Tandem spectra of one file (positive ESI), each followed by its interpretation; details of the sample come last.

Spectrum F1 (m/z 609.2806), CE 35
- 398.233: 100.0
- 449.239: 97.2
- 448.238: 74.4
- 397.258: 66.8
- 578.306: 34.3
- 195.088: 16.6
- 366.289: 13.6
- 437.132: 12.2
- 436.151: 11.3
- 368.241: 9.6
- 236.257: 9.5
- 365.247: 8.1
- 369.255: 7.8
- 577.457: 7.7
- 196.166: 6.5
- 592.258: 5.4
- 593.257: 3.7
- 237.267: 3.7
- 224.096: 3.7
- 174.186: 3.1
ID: Tentatively Reserpine, COC(=O)C1C2CC3c4[nH]c5cc(OC)ccc5c4CCN3CC2CC(OC(=O)c2cc(OC)c(OC)c(OC)c2)C1OC (C33H40N2O9, [M+H]+). A better scan would help confirm this. Confidence 0.53. Retention time: 49.0 min.
Chance of each structure for C33H40N2O9 [M+H]+: Reserpine, COC(=O)C1C2CC3c4[nH]c5cc(OC)ccc5c4CCN3CC2CC(OC(=O)c2cc(OC)c(OC)c(OC)c2)C1OC, p=53%; Methoserpidine, COC(=O)C1C2CC3c4[nH]c5ccc(OC)cc5c4CCN3CC2CC(OC(=O)c2cc(OC)c(OC)c(OC)c2)C1OC, p=4%; none of these, p=43%

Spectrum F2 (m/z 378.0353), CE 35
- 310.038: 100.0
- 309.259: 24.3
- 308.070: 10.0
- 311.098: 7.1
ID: Likely inorganic or metal-containing ion. A better scan would help confirm this. Confidence 0.78. Retention time: 49.0 min.

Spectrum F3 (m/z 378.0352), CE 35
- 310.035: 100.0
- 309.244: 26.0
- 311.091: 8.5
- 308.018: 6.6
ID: Likely inorganic or metal-containing ion. A better scan would help confirm this. Confidence 0.78. Retention time: 49.0 min.

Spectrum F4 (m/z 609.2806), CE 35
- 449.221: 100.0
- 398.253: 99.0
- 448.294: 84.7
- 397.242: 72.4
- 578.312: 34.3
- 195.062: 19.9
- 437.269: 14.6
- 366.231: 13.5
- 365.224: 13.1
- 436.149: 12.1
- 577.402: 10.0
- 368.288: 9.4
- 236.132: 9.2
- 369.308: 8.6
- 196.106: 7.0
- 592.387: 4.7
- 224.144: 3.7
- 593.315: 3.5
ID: Tentatively Reserpine, COC(=O)C1C2CC3c4[nH]c5cc(OC)ccc5c4CCN3CC2CC(OC(=O)c2cc(OC)c(OC)c(OC)c2)C1OC (C33H40N2O9, [M+H]+). A better scan would help confirm this. Confidence 0.58. Retention time: 49.0 min.
Chance of each structure for C33H40N2O9 [M+H]+: Reserpine, COC(=O)C1C2CC3c4[nH]c5cc(OC)ccc5c4CCN3CC2CC(OC(=O)c2cc(OC)c(OC)c(OC)c2)C1OC, p=58%; Methoserpidine, COC(=O)C1C2CC3c4[nH]c5ccc(OC)cc5c4CCN3CC2CC(OC(=O)c2cc(OC)c(OC)c(OC)c2)C1OC, p=6%; none of these, p=36%

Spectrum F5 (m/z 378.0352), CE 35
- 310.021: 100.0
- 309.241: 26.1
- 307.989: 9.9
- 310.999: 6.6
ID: Likely inorganic or metal-containing ion. A better scan would help confirm this. Confidence 0.78. Retention time: 49.0 min.

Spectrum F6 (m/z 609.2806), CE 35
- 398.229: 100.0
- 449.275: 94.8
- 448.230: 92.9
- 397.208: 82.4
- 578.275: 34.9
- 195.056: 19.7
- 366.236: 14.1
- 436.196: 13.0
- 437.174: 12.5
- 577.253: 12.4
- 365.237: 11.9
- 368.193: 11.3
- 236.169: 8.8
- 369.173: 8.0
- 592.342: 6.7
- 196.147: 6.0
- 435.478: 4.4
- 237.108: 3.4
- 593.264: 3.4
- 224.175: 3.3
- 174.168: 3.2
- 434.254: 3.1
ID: Fragment formulas: 577.253 C32H37N2O8+, 437.174 C24H25N2O6+, 436.196 C22H30NO8+, 368.193 C15H30NO9+, 195.056 C12H7N2O+. Ion formula probably C33H41N2O9+. Confidence 0.52. Retention time: 49.1 min.
Chance of each structure for C33H40N2O9 [M+H]+: Reserpine, COC(=O)C1C2CC3c4[nH]c5cc(OC)ccc5c4CCN3CC2CC(OC(=O)c2cc(OC)c(OC)c(OC)c2)C1OC, p=30%; Methoserpidine, COC(=O)C1C2CC3c4[nH]c5ccc(OC)cc5c4CCN3CC2CC(OC(=O)c2cc(OC)c(OC)c(OC)c2)C1OC, p=7%; none of these, p=63%

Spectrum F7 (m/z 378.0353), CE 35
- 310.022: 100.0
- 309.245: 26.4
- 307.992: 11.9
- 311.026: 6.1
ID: Likely inorganic or metal-containing ion. A better scan would help confirm this. Confidence 0.78. Retention time: 49.1 min.

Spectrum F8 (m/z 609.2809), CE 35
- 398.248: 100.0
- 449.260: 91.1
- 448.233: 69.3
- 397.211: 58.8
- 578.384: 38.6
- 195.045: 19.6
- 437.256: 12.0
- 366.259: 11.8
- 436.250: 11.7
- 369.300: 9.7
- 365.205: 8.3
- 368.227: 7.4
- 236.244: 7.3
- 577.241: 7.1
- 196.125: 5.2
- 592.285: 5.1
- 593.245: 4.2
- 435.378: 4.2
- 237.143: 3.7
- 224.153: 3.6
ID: Tentatively Reserpine, COC(=O)C1C2CC3c4[nH]c5cc(OC)ccc5c4CCN3CC2CC(OC(=O)c2cc(OC)c(OC)c(OC)c2)C1OC (C33H40N2O9, [M+H]+). A better scan would help confirm this. Confidence 0.58. Retention time: 49.1 min.
Chance of each structure for C33H40N2O9 [M+H]+: Reserpine, COC(=O)C1C2CC3c4[nH]c5cc(OC)ccc5c4CCN3CC2CC(OC(=O)c2cc(OC)c(OC)c(OC)c2)C1OC, p=58%; Methoserpidine, COC(=O)C1C2CC3c4[nH]c5ccc(OC)cc5c4CCN3CC2CC(OC(=O)c2cc(OC)c(OC)c(OC)c2)C1OC, p=6%; none of these, p=36%

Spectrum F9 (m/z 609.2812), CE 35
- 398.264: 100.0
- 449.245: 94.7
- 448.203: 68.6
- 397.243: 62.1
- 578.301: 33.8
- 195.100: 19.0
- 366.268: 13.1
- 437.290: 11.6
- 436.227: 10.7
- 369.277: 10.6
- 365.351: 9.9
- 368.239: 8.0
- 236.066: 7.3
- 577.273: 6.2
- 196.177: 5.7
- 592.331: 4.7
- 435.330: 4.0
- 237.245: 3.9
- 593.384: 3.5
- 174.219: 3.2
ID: Ion formula probably C33H41N2O9+. A better scan would help confirm this. Confidence 0.88. Retention time: 49.1 min.

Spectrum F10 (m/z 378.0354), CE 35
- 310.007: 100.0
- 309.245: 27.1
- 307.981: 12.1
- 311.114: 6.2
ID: Likely inorganic or metal-containing ion. A better scan would help confirm this. Confidence 0.78. Retention time: 49.1 min.

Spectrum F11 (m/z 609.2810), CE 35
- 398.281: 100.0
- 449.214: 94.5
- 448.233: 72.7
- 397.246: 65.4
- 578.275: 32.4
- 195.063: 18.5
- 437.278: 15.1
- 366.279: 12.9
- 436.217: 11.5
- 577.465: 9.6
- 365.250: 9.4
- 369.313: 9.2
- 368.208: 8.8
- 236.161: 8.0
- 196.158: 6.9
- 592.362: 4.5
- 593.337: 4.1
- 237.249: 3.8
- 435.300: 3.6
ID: Ion formula probably C33H41N2O9+. A better scan would help confirm this. Confidence 0.85. Retention time: 49.2 min.

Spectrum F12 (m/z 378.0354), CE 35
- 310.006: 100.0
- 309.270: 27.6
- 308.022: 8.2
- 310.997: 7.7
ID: Likely inorganic or metal-containing ion. A better scan would help confirm this. Confidence 0.78. Retention time: 49.2 min.

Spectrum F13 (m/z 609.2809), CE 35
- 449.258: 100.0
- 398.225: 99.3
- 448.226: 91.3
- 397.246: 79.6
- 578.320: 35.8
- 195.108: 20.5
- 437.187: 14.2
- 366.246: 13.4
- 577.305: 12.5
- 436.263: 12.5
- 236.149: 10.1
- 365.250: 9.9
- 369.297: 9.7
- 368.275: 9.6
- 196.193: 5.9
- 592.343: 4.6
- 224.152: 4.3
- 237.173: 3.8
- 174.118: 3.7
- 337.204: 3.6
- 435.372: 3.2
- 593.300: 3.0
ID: Tentatively Reserpine, COC(=O)C1C2CC3c4[nH]c5cc(OC)ccc5c4CCN3CC2CC(OC(=O)c2cc(OC)c(OC)c(OC)c2)C1OC (C33H40N2O9, [M+H]+). A better scan would help confirm this. Confidence 0.52. Retention time: 49.2 min.
Chance of each structure for C33H40N2O9 [M+H]+: Reserpine, COC(=O)C1C2CC3c4[nH]c5cc(OC)ccc5c4CCN3CC2CC(OC(=O)c2cc(OC)c(OC)c(OC)c2)C1OC, p=52%; Methoserpidine, COC(=O)C1C2CC3c4[nH]c5ccc(OC)cc5c4CCN3CC2CC(OC(=O)c2cc(OC)c(OC)c(OC)c2)C1OC, p=9%; none of these, p=39%

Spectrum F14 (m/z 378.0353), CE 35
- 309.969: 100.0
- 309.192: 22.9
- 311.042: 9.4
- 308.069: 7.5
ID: Likely inorganic or metal-containing ion. A better scan would help confirm this. Confidence 0.78. Retention time: 49.2 min.

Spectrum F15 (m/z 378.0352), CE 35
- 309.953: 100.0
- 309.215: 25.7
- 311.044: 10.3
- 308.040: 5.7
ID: Likely inorganic or metal-containing ion. A better scan would help confirm this. Confidence 0.78. Retention time: 49.2 min.

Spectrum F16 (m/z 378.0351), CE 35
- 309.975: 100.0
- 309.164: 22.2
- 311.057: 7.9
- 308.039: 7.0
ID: Likely inorganic or metal-containing ion. A better scan would help confirm this. Confidence 0.78. Retention time: 49.3 min.

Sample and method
Listed for the study as a whole: Jatropha curcas, blank sample
MS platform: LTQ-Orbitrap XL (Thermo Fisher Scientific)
Run details: dev stage: stage 2; isolate: KDRI2022_SE15_JC0002; tissue: fruit
Title: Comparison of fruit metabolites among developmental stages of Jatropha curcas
